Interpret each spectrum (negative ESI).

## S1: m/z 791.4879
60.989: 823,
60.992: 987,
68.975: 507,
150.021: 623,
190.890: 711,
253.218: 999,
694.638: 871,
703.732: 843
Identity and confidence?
Ion formula probably C44H72O10P-. Some main peaks are unassigned, so the spectrum may be mixed. The spectrum may be mixed. tR 453 s.

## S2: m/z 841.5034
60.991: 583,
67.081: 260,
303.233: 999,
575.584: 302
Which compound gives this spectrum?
Ion formula probably C48H74O10P-. Some main peaks are unassigned, so the spectrum may be mixed. tR 456 s.

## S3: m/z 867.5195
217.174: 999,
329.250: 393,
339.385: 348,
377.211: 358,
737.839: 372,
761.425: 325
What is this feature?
The ion is C50H76O10P-. This scan alone may not settle the call. tR 460 s.
Annotated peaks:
  377.211: C18H34O6P-
  329.250: C22H33O2-

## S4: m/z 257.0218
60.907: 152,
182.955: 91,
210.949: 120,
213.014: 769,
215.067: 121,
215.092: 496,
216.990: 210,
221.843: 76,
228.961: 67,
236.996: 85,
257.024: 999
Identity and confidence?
Likely nickel adduct ion: NiC6H16N2O3Cl-. This scan alone may not settle the call. tR 466 s.

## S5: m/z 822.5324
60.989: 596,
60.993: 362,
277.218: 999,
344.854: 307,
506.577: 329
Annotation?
Tentatively the lipid PC 36:6 (C44H76NO8P, [M+HCOO]-). This scan alone may not settle the call. tR 470 s.
Annotated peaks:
  277.218: C18H29O2-
  60.993: CHO3-

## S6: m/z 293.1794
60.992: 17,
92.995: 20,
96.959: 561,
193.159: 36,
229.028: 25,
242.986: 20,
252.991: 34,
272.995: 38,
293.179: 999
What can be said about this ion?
Likely formula C14H30O4S ([M-H]-, ion C14H29O4S-). tR 472 s.

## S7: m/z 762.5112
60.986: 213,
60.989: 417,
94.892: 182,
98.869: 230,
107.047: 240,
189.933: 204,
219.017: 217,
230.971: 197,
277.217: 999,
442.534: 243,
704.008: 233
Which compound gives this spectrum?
Ion formula probably C43H73NO8P-. This scan alone may not settle the call. tR 473 s.

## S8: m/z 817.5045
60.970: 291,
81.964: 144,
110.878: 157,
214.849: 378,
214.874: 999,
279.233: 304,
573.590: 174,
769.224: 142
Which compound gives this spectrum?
Ion formula probably C46H74O10P-. This scan alone may not settle the call. Some main peaks are unassigned, so the spectrum may be mixed. tR 475 s.

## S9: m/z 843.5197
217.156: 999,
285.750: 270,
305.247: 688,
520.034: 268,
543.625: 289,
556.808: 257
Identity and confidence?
Ion formula probably C48H76O10P-. This scan alone may not settle the call. Some main peaks are unassigned, so the spectrum may be mixed. tR 479 s.

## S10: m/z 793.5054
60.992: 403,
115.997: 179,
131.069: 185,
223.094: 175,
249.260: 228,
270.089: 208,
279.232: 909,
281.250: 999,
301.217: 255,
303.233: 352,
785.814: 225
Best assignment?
Ion formula probably C44H74O10P-. tR 481 s.

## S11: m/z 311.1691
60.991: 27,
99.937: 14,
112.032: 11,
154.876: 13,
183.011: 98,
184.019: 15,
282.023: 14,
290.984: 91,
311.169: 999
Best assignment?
Likely formula C17H28O3S ([M-H]-, ion C17H27O3S-). tR 482 s.

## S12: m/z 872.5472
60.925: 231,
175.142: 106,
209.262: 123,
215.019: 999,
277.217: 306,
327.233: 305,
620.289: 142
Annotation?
Ion formula probably C49H79NO10P-. This scan alone may not settle the call. tR 482 s.

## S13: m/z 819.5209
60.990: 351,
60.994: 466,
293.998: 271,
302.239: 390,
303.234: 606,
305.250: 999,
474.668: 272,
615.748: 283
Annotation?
Likely formula C46H77O10P ([M-H]-, ion C46H76O10P-). This scan alone may not settle the call. tR 486 s.
Annotated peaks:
  305.250: C20H33O2-
  303.234: C20H31O2-
  60.994: CHO3-

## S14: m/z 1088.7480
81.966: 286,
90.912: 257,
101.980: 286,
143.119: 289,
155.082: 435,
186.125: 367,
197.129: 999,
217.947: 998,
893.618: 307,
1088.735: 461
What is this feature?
Ion formula probably C55H98N11O11-. This scan alone may not settle the call. tR 489 s.
Annotated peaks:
  186.125: C8H16N3O2-
  143.119: C7H15N2O-
Possible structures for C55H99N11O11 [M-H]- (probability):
  CCC1NC(=O)CN(C)C(=O)C(C(C)C)N(C)C(=O)C(CC(C)C)N(C)C(=O)C(CC(C)C)N(C)C(=O)C(C)NC(=O)C(C)NC(=O)C(CC(C)C)N(C)C(=O)C(C(C)C)NC(=O)C(CC(C)C)N(C)C(=O)CN(C)C1=O: 0.10
  something else: 0.90

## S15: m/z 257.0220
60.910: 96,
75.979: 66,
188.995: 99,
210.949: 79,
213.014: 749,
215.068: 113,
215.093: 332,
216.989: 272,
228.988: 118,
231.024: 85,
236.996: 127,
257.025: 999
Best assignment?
Likely nickel adduct ion: NiC6H16N2O3Cl-. This scan alone may not settle the call. tR 489 s.

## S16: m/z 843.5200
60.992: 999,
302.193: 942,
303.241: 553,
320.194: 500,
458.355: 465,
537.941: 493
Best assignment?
Ion formula probably C48H76O10P-. This scan alone may not settle the call. Some main peaks are unassigned, so the spectrum may be mixed. tR 491 s.

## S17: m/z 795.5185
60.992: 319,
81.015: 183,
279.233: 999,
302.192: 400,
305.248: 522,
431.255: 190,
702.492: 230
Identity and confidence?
Ion formula probably C44H76O10P-. This scan alone may not settle the call. tR 492 s.

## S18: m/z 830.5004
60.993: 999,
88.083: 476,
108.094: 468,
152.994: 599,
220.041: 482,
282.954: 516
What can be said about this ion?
Likely the lipid PE 40:9 (C45H72NO8P, [M+HCOO]-). This ion alone may not settle the call. tR 492 s.
Annotated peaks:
  60.993: CHO3-

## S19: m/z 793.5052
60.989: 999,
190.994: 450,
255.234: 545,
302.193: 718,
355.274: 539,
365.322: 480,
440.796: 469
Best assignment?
Ion formula probably C44H74O10P-. This scan alone may not settle the call. Some main peaks are unassigned, so the spectrum may be mixed. tR 492 s.

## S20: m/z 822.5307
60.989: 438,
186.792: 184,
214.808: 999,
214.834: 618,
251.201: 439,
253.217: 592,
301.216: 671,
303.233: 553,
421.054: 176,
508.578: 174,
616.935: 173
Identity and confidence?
Ion formula probably C45H77NO10P-. tR 494 s.

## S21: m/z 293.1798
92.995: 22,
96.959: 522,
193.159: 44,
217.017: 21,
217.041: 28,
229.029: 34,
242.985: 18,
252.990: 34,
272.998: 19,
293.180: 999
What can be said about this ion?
Likely formula C14H30O4S ([M-H]-, ion C14H29O4S-). tR 495 s.

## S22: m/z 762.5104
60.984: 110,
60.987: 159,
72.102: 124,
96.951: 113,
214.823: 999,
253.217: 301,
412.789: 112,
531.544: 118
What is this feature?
Ion formula probably C43H73NO8P-. This scan alone may not settle the call. Some main peaks are unassigned, so the spectrum may be mixed. tR 497 s.

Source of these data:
Source: Mus musculus
MS platform: Thermo Q Exactive HF-X Orbitrap
Material: liver
Extract: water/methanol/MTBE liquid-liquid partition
Strain: C57BL/6J
Method: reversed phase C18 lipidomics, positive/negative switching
Genotype: wild type
Run details: experimental factor(s): p53 +/+
Data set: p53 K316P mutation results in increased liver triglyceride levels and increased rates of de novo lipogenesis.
